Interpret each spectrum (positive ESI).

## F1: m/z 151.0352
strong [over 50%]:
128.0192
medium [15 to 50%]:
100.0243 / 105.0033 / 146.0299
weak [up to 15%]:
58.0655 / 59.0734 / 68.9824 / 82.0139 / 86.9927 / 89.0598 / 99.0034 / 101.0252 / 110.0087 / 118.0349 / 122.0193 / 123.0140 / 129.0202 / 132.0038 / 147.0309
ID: Reads as magnesium adduct ion (MgC5H7N2O2+). Observed at 14 s.

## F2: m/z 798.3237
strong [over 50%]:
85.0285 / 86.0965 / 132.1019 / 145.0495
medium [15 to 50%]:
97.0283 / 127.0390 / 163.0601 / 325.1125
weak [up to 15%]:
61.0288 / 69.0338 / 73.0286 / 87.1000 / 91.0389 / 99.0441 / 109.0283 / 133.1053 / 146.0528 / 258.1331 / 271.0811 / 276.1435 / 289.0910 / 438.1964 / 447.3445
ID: Best ion formula, uncertain: C30H56NO23+. Observed at 23 s.

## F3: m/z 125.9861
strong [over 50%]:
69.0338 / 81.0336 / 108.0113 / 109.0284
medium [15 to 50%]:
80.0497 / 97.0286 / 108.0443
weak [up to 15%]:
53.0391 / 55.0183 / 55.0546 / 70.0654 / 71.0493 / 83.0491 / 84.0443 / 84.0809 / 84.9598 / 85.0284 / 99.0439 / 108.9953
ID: Formula: undetermined. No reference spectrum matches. Observed at 15 s.

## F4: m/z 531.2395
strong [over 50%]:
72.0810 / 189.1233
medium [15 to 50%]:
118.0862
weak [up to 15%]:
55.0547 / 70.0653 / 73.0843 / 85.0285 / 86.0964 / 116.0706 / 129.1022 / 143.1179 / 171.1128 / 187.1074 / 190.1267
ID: Low-mass fragments fit 143.1179 C7H15N2O+, 118.0862 C5H12NO2+, 86.0964 C5H12N+, 72.0810 C4H10N+. Candidate ion formulas, none certain: C20H39N2O14+ (score 0.86, explains 93%). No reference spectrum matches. Observed at 21 s.

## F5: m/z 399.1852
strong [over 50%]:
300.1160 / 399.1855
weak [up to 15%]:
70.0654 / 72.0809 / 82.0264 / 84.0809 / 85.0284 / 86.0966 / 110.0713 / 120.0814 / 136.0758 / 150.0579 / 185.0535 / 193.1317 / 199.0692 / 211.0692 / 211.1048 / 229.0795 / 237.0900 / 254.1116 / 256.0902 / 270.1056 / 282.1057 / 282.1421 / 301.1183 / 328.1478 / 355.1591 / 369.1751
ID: C15H28N4NaO7+; most likely C15H28N4O7 as [M+Na]+. No structure assigned. Another ion of the same compound would help confirm this. Observed at 30 s.

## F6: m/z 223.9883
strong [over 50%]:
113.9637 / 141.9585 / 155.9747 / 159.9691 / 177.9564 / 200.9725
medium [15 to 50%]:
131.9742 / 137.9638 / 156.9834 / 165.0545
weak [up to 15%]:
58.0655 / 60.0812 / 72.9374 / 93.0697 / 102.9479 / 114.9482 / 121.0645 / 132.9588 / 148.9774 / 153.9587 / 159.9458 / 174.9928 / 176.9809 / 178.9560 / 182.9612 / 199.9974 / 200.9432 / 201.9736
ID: Likely inorganic or metal-containing ion. Observed at 13 s.

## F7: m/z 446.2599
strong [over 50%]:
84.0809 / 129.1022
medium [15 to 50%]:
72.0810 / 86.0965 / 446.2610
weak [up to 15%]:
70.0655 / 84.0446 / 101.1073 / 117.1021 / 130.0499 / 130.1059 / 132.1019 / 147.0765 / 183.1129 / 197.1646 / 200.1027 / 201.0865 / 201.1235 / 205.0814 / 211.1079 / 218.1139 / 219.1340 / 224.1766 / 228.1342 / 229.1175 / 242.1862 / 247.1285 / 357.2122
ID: C19H36N5O7+; most likely C19H35N5O7 as [M+H]+. No structure assigned. Observed at 25 s.

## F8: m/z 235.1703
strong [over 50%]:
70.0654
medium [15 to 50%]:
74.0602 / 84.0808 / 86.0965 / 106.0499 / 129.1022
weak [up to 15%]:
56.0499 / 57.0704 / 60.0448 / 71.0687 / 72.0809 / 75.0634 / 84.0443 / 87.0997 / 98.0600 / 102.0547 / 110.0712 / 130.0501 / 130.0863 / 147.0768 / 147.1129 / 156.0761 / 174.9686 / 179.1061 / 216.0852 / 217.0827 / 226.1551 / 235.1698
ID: Low-mass fragments fit 86.0965 C5H12N+, 84.0808 C5H10N+, 70.0654 C4H8N+. Formula: undetermined. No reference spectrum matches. Observed at 14 s.

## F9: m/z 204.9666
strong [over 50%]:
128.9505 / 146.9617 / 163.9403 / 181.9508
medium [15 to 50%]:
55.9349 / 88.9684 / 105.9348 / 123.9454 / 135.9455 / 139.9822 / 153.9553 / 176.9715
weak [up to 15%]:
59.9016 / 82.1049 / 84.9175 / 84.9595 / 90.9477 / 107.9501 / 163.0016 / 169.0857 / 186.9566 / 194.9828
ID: Likely inorganic or metal-containing ion. Observed at 12 s.

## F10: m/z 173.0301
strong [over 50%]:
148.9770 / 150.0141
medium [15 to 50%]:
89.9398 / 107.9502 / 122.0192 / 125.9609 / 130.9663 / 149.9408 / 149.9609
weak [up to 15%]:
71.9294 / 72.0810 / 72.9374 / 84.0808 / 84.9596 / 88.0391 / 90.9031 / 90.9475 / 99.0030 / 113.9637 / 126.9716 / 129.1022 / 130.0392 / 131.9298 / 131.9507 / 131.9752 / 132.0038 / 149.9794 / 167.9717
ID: Likely inorganic or metal-containing ion. Observed at 14 s.

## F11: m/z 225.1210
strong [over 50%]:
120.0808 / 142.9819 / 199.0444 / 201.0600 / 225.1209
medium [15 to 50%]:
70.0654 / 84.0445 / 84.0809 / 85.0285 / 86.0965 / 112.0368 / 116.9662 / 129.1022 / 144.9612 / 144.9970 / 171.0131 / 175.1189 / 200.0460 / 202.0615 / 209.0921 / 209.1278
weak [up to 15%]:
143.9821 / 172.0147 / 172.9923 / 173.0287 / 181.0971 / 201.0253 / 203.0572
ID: Best ion formula, uncertain: C9H18N2NaO3+. The call may need more than this one scan. Some main peaks are unassigned, so the spectrum may be mixed. Observed at 29 s.

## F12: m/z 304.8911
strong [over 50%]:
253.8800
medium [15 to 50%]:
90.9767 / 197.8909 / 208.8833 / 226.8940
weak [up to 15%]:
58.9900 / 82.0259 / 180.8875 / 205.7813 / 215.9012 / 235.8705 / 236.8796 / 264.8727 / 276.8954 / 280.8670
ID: Likely inorganic or metal-containing ion. Observed at 11 s.

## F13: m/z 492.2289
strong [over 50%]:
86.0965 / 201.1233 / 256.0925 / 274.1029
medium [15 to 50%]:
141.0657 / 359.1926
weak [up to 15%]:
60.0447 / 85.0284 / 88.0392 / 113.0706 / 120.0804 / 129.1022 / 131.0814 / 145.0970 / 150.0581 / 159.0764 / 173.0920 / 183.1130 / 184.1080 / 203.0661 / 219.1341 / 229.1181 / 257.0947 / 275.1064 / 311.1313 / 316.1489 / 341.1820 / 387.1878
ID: Low-mass fragments fit 173.0920 C7H13N2O3+, 159.0764 C6H11N2O3+, 145.0970 C6H13N2O2+, 141.0657 C6H9N2O2+, 131.0814 C5H11N2O2+, 120.0804 C8H10N+, 88.0392 C3H6NO2+, 86.0965 C5H12N+. Formula: undetermined. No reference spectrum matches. Observed at 28 s.

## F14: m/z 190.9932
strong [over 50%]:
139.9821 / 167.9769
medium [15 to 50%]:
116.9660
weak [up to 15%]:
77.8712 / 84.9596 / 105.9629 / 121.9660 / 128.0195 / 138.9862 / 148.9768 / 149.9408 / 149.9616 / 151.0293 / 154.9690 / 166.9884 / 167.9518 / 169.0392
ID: Likely inorganic or metal-containing ion. Observed at 11 s.

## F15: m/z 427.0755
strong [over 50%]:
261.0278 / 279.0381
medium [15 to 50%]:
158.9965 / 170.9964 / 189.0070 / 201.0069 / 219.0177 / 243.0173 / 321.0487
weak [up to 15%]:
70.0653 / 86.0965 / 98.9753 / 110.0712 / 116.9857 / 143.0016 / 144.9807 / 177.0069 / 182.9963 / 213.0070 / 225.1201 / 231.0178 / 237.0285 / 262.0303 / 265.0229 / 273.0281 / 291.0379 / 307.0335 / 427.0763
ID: Low-mass fragments fit 110.0712 C5H8N3+, 86.0965 C5H12N+. Formula: undetermined. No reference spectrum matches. Observed at 24 s.

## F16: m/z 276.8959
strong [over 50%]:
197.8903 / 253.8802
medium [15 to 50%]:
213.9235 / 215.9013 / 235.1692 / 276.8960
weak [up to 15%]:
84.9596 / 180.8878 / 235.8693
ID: Likely inorganic or metal-containing ion. Observed at 11 s.

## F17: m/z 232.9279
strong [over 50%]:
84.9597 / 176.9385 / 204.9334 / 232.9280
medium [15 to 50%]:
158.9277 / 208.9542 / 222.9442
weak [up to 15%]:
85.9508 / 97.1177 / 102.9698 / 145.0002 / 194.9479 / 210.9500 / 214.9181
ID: Likely inorganic or metal-containing ion. Observed at 11 s.

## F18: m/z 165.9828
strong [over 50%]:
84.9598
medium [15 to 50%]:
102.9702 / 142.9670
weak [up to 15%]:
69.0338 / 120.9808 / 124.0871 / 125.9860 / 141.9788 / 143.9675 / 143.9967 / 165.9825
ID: Likely inorganic or metal-containing ion. Observed at 12 s.

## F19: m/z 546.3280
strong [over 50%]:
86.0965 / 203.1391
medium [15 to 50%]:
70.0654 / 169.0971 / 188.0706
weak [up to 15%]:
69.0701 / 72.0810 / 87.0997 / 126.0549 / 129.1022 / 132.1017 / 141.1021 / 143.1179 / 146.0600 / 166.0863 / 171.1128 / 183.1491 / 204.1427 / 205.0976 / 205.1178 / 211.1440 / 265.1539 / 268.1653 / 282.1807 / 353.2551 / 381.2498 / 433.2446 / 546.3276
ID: C28H44N5O6+; most likely C28H43N5O6 as [M+H]+. No structure assigned. Observed at 19 s.
Ranked candidates for C28H43N5O6 [M+H]+: 0.20 CCC(C)C(N)C(=O)N1CCCC1C(=O)NC(C)C(=O)NC(C(=O)NC(Cc1ccccc1)C(=O)O)C(C)C; 0.80 none of these

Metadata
Source given for the study: food metagenome
Instrument: maXis
Sample metadata: method: C18 reverse phase UHPLC, ESI positive, Bruker maXis impact HD; material: not entered
Study: GFOP - Food - Beverage - Data set 1
